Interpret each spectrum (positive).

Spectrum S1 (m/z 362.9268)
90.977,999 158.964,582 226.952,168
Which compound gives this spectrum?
Likely salt cluster ion: C5H5O10Na6+. RT = 12.5 min

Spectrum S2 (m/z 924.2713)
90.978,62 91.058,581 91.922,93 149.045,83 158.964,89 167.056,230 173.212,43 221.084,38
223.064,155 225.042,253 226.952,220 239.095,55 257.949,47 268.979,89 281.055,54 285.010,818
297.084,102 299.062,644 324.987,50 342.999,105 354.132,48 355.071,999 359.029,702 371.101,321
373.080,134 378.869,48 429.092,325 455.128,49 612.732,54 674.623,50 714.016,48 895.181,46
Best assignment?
Likely siloxane background ion. RT = 12.5 min

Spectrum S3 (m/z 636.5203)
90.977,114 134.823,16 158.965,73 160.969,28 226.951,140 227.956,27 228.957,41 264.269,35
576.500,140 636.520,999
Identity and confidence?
Likely inorganic or metal-containing ion. RT = 12.5 min

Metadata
Organism: Mus musculus
Mass spectrometer: Q Exactive
This injection: extract: methanol-water (4:1); material: feces; treatment: iron-enriched diet (0.6% Fe); method: C18 reverse phase, positive ESI, Q Exactive; time: day 96; health: healthy
Project: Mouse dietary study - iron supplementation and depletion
Tags: Dietary study, iron, metals
